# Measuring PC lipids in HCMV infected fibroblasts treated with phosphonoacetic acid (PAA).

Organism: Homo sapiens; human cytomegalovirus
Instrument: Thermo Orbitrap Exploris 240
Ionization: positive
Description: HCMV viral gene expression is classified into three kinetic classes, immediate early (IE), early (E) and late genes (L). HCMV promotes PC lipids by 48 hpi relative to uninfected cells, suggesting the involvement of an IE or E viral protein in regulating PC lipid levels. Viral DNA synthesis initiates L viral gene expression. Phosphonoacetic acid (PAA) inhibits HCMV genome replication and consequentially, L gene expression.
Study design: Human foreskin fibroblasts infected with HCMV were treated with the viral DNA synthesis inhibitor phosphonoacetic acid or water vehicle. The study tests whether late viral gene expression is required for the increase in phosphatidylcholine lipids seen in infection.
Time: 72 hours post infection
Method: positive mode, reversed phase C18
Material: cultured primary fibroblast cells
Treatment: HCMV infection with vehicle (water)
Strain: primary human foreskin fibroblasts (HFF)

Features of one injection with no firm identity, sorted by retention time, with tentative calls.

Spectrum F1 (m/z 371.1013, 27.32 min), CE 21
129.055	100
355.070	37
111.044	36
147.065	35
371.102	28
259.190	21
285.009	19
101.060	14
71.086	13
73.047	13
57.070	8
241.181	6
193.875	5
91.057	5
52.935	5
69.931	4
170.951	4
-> Likely siloxane background ion. The spectrum may be mixed.

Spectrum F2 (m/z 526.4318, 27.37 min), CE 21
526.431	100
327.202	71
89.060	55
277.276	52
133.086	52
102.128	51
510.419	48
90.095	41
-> Tentative composition C27H60NO8+. This spectrum alone may not be enough to confirm it.
Assigned peaks: m/z 327.202 C14H31O8+ | m/z 526.431 precursor

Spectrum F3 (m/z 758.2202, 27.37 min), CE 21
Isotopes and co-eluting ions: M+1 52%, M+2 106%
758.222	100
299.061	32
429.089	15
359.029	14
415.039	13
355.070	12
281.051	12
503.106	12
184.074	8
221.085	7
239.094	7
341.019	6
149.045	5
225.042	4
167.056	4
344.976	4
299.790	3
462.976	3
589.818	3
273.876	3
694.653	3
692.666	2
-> No annotation.

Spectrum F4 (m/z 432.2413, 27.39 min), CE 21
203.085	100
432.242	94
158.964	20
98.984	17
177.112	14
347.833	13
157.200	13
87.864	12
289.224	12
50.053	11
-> Formula candidates: C21H38NO6S+ (43% of fragment height).

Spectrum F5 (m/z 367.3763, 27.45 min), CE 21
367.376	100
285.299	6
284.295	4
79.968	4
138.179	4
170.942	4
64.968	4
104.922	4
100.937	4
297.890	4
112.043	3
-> The ion is C24H48NO+. What was isolated is the M+1 isotope of that ion.

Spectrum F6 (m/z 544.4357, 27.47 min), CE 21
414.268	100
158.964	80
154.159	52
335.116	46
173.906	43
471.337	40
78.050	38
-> Tentative composition C34H58NO4+. A better scan would help confirm this.

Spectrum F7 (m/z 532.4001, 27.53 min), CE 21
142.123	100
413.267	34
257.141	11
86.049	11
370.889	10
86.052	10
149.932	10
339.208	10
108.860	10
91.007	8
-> Formula candidates: C32H54NO5+ (32% of fragment height). The spectrum may be mixed.

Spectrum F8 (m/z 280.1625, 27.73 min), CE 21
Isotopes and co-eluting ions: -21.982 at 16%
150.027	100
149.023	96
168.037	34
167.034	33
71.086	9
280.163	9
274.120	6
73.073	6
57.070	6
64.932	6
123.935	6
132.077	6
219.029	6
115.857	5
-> The ion is C16H23O4+. What was isolated is the M+1 isotope of that ion.
